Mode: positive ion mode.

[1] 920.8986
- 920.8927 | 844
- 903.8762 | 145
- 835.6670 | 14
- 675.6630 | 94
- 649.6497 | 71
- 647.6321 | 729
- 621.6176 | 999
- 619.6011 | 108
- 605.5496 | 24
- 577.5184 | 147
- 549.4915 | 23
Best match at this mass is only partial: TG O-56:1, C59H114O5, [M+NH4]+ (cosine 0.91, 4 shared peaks). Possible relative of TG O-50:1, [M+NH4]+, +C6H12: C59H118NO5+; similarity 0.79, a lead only. No confident formula. Losses from the precursor: NH3 to 903.8762. tR 702 s.

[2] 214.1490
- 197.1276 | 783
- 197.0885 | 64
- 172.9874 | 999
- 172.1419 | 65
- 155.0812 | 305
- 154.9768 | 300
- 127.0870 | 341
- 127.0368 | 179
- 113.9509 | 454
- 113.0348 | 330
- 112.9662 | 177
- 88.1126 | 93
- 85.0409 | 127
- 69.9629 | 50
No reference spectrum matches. No confident formula. tR 783 s.

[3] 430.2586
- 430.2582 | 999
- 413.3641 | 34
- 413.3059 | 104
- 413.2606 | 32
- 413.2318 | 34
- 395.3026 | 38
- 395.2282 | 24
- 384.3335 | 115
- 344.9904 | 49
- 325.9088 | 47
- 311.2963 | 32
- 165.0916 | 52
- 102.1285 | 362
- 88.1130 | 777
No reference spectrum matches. Ranked ion formulas (unconfirmed): C25H36NO5+, score 0.46. Small ions: 102.1285 C6H16N+, 88.1130 C5H14N+. tR 786 s.

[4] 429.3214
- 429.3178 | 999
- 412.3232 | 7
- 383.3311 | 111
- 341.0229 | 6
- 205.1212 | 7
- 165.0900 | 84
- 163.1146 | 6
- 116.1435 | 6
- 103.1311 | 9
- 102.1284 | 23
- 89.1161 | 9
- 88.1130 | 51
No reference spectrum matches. No confident formula. Small ions: 116.1435 C7H18N+, 102.1284 C6H16N+, 88.1130 C5H14N+. tR 826 s.

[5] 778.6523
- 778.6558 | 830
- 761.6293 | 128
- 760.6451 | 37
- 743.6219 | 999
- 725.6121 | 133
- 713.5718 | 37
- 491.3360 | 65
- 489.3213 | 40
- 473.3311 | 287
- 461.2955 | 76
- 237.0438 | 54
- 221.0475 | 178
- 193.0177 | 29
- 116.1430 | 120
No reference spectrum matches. No confident formula. Losses from the precursor: NH3 to 761.6293. Small ions: 116.1430 C7H18N+. tR 853 s.

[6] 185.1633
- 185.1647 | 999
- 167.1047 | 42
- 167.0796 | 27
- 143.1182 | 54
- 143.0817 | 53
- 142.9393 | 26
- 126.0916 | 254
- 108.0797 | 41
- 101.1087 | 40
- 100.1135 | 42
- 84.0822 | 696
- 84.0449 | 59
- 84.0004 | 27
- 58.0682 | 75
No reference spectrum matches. No confident formula. Small ions: 143.1182 C7H15N2O+, 126.0916 C7H12NO+. tR 904 s.

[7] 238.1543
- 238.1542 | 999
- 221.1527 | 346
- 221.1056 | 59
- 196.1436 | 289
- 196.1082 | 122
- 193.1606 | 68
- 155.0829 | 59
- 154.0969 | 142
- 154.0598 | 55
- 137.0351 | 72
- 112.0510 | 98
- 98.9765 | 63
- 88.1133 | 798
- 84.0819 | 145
Best ion formula, uncertain: C12H20N3O2+. This ion alone may not settle the call. Confidence 0.66. tR 962 s.
Annotated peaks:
112.0510 = C4H6N3O+
137.0351 = C6H5N2O2+
154.0969 = C7H12N3O+
196.1082 = C9H14N3O2+
196.1436 = C10H18N3O+
221.1527 = C12H19N3O+•
238.1542 = C12H20N3O2+ precursor

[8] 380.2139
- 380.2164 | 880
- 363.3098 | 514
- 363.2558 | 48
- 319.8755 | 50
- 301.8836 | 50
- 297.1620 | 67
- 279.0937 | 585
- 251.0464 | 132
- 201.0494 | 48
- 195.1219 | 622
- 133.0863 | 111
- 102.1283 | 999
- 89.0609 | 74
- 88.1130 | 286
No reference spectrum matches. No confident formula. Small ions: 133.0863 C6H13O3+, 102.1283 C6H16N+, 88.1130 C5H14N+. tR 993 s.

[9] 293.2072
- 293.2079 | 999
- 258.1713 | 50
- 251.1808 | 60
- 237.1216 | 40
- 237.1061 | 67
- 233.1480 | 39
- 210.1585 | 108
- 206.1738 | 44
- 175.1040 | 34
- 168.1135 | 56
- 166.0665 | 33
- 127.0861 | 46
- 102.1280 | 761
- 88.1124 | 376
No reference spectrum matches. Ranked ion formulas (unconfirmed): C13H29N2O5+, score 0.34. Small ions: 102.1280 C6H16N+, 88.1124 C5H14N+. tR 1072 s.

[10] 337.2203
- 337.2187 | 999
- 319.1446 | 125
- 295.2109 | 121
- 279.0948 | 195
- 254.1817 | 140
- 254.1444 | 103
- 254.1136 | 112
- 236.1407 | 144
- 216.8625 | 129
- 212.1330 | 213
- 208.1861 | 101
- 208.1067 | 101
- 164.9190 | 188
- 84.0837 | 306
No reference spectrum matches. No confident formula. Losses from the precursor: C2H2O to 295.2109. tR 1072 s.

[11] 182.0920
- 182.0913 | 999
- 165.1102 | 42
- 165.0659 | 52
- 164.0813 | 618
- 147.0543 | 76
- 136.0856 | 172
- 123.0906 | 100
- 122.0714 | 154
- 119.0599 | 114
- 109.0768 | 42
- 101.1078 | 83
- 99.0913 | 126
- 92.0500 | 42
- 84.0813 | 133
C8H12N3O2+; most likely C8H11N3O2 as [M+H]+. No structure assigned. Confidence 0.89. tR 1076 s.
Annotated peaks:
84.0813 = C5H10N+
92.0500 = C6H6N+
99.0913 = C5H11N2+
109.0768 = C6H9N2+
119.0599 = C7H7N2+
122.0714 = C6H8N3+
164.0813 = C8H10N3O+
165.0659 = C8H9N2O2+
182.0913 = C8H12N3O2+ precursor

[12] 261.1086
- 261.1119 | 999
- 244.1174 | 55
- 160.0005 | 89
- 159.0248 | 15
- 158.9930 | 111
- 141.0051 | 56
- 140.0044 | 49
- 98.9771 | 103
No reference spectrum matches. Ranked ion formulas (unconfirmed): C11H21N2OS2+, score 0.10. tR 1077 s.

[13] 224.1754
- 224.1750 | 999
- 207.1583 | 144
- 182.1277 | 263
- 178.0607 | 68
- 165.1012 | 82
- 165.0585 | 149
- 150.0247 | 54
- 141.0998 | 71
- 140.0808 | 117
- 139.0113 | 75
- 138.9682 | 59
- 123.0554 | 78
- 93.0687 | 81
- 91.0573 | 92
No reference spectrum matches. No confident formula. Losses from the precursor: C3H6 to 182.1277, C3H9N to 165.1012. tR 1089 s.

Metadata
Organism or sample type: Homo sapiens
Method: positive mode
Material: postmortem serum
Clinical group: Sudden Infant Death Syndrome
Study: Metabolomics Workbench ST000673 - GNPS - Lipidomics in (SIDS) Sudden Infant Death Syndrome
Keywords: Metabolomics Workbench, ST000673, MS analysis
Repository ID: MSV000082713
